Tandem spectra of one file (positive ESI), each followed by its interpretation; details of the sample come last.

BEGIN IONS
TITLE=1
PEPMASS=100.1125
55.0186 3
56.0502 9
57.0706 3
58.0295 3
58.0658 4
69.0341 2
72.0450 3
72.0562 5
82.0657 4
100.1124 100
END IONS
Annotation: Best ion formula, uncertain: C6H14N+. Retention 737 s.

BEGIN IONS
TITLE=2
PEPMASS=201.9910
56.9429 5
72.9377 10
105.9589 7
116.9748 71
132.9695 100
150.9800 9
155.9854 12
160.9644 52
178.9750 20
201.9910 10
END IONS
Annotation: Likely inorganic or metal-containing ion. Retention 741 s.

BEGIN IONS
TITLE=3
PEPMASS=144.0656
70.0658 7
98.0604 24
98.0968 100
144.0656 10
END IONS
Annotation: Likely formula C6H9NO3 ([M+H]+, ion C6H10NO3+). Much of the strong signal is not assigned to this ion. Retention 747 s.

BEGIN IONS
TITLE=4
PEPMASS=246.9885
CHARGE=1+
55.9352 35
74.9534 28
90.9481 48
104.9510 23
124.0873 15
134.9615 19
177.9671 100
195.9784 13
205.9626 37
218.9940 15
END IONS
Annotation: Likely inorganic or metal-containing ion. Retention 738 s.

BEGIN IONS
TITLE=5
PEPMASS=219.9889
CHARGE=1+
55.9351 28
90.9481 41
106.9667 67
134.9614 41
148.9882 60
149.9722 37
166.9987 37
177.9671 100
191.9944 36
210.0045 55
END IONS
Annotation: Likely inorganic or metal-containing ion. Retention 740 s.

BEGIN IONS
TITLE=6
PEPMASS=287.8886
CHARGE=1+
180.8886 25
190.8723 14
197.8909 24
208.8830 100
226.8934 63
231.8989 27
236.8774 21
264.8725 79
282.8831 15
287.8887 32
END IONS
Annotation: Likely inorganic or metal-containing ion. Retention 736 s.

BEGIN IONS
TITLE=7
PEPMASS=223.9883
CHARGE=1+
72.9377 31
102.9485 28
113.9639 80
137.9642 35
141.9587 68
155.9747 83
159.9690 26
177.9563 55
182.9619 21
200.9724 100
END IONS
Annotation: Likely inorganic or metal-containing ion. Retention 741 s.

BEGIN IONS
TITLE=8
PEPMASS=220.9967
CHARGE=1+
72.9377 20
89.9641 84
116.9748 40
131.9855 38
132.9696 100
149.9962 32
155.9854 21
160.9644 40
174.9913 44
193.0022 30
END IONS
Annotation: Likely inorganic or metal-containing ion. Retention 738 s.

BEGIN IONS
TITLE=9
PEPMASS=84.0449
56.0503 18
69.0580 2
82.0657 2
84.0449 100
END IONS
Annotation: Likely formula C4H5NO ([M+H]+, ion C4H6NO+). Retention 742 s.
Peaks:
- 56.0503 = C3H6N+ loss of CO
- 84.0449 = C4H6NO+ precursor

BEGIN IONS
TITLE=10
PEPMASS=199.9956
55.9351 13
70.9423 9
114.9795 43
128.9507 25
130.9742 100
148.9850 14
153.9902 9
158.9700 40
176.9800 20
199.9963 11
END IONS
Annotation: Likely inorganic or metal-containing ion. Retention 748 s.

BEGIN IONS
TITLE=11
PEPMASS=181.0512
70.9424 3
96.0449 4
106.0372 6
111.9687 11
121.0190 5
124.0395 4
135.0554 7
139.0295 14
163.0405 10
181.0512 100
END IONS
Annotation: Neutral losses: H2O to 163.0405. Retention 743 s.

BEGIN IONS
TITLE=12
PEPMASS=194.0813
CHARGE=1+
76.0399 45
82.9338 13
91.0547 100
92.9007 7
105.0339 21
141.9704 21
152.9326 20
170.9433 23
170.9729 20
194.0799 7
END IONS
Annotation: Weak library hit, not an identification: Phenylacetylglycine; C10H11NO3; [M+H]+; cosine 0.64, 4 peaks. Formula candidates: C10H12NO3+, score 0.87. Top candidate: [M+H]+ of C10H11NO3. Under C10H12NO3+: main product ions: 105.0339 C7H5O+, 91.0547 C7H7+, 76.0399 C2H6NO2+. Retention 742 s.

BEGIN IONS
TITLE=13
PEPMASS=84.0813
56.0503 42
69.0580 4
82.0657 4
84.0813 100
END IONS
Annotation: Likely formula C5H9N ([M+H]+, ion C5H10N+). Retention 744 s.
Peaks:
- 56.0503 = C3H6N+ loss of C2H4
- 84.0813 = C5H10N+ precursor
Chance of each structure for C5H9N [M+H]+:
- Pentanenitrile, CCCCC#N (13%)
- N-ethylcyclopropen-1-amine, CCNC1=CC1 (4%)
- not listed (83%)

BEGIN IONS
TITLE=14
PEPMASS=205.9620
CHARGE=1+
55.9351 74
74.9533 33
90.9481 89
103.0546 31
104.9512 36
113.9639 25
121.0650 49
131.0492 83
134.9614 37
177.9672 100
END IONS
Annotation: Likely inorganic or metal-containing ion. Retention 739 s.

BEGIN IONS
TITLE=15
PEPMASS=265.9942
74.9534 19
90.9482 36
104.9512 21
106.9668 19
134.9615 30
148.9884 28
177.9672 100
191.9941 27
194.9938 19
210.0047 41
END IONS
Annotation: Likely inorganic or metal-containing ion. Retention 745 s.

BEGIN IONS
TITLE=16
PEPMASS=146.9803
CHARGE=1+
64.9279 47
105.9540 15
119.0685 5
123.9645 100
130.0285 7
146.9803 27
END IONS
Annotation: Likely inorganic or metal-containing ion. Retention 739 s.

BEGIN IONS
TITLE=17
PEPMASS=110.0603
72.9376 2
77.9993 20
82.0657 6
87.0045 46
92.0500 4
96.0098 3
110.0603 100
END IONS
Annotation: Best ion formula, uncertain: C6H8NO+. Retention 742 s.

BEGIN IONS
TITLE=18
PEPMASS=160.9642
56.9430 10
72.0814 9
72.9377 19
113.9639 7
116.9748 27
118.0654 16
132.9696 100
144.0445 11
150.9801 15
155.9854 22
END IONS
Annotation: Likely inorganic or metal-containing ion. Retention 736 s.

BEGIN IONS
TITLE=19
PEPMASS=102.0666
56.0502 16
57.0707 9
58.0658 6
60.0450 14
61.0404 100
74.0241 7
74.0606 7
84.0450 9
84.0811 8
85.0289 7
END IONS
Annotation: Best ion formula, uncertain: C3H8N3O+. Retention 747 s.
Peaks:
- 60.0450 = C2H6NO+ loss of CH2N2

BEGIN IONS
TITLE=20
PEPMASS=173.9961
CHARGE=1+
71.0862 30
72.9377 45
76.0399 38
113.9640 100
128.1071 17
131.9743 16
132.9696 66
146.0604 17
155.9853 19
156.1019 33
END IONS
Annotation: Reads as iron adduct ion (FeC3H8N3O2+). Retention 738 s.

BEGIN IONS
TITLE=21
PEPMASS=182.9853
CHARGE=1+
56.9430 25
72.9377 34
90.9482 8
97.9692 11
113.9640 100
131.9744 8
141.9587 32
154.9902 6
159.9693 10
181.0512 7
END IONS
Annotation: Likely inorganic or metal-containing ion. Retention 745 s.

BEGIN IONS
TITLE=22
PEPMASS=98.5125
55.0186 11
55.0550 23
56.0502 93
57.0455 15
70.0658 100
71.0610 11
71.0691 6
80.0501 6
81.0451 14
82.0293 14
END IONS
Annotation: Unassigned. Retention 740 s.

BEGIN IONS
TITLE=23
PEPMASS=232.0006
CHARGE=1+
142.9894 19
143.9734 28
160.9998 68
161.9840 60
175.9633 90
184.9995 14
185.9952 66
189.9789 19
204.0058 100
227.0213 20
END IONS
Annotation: Best ion formula, uncertain: C8H7ClNO5+. Retention 741 s.
Peaks:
- 142.9894 = C6H4ClO2+ loss of C2H3NO3
- 160.9998 = C6H6ClO3+ loss of C2HNO2
- 185.9952 = C7H5ClNO3+ loss of CH2O2
- 204.0058 = C7H7ClNO4+ loss of CO

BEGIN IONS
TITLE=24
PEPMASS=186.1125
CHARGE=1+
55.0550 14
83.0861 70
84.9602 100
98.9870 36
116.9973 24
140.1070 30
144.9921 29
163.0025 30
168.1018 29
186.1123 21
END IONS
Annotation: Likely formula C9H15NO3 ([M+H]+, ion C9H16NO3+). Much of the strong signal is not assigned to this ion. Retention 748 s.

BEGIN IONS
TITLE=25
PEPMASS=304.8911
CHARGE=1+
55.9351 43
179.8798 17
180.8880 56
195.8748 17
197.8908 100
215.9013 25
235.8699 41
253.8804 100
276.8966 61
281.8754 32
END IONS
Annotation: Likely inorganic or metal-containing ion. Retention 747 s.

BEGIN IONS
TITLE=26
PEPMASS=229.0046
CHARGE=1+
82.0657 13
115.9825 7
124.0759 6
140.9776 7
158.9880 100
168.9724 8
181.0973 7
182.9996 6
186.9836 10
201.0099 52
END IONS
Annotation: Neutral losses: CO to 201.0099. Retention 739 s.

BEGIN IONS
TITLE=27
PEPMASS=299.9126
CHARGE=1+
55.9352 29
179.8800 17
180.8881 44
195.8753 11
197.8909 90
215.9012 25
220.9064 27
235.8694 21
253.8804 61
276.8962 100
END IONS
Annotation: Likely inorganic or metal-containing ion. Retention 736 s.

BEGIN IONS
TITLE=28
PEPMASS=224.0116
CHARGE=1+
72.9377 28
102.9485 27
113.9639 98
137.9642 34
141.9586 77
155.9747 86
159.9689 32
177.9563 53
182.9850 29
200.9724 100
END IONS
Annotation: Likely inorganic or metal-containing ion. Retention 741 s.

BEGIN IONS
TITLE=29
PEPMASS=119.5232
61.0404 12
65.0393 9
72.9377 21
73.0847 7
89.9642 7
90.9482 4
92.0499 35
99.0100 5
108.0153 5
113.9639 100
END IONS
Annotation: No confident match or formula. Retention 742 s.

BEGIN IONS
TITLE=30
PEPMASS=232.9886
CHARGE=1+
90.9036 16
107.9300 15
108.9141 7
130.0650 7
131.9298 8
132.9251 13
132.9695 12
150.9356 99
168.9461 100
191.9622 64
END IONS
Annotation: Likely inorganic or metal-containing ion. Retention 736 s.

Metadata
MS platform: Q Exactive Plus
Run details: run type: standard; method: positive mode, Q Exactive Plus; material: carnitine standard
Project: Swab revision data redo 11 22 2022 backup data
